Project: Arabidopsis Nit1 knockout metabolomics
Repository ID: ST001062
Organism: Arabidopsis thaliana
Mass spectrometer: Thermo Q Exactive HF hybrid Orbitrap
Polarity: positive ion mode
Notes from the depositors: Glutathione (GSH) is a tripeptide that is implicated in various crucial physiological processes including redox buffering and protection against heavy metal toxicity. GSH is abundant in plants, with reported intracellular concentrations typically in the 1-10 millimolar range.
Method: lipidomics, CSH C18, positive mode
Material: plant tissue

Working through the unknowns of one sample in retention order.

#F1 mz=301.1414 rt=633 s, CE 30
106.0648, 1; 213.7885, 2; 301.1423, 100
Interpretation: Composition C16H22NaO4+; not identified further. A better scan would help confirm this.

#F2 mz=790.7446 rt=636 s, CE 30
79.0544, 13 [C6H7+]; 81.0700, 100 [C6H9+]; 83.0856, 15 [C6H11+]; 93.0699, 26 [C7H9+]; 95.0857, 67 [C7H11+]; 97.1012, 11 [C7H13+]; 105.0698, 16 [C8H9+]; 107.0856, 36 [C8H11+]; 109.1014, 46 [C8H13+]; 119.0856, 17 [C9H11+]; 121.1012, 32; 123.1168, 25 [C9H15+]; 133.1013, 11 [C10H13+]; 135.1167, 26 [C10H15+]; 137.1328, 18 [C10H17+]; 145.1009, 5 [C11H13+]; 147.1171, 18 [C11H15+]; 149.1326, 30 [C11H17+]; 159.1169, 12 [C12H15+]; 161.1327, 17 [C12H17+]; 163.1483, 14 [C12H19+]; 173.1320, 5 [C13H17+]; 175.1478, 13 [C13H19+]; 177.1634, 10 [C13H21+]; 189.1640, 11 [C14H21+]; 201.1635, 6 [C15H21+]; 203.1799, 10 [C15H23+]; 212.8161, 29
Interpretation: Tentative composition C54H96NO2+. Confidence 0.59.

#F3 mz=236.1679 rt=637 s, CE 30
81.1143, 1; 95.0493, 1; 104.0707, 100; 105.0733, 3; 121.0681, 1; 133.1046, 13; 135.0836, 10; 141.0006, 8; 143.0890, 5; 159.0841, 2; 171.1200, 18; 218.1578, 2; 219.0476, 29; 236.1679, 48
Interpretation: Tentative formulas, best first: C11H26NO2S+ (76% of fragment height). The first would be C11H25NO2S as [M+H]+. Under C11H26NO2S+: assigned ions: 171.1200 C10H19S+, 143.0890 C8H15S+, 135.0836 C6H15OS+, 133.1046 C7H17S+, 104.0707 C4H10NO2+. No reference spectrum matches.
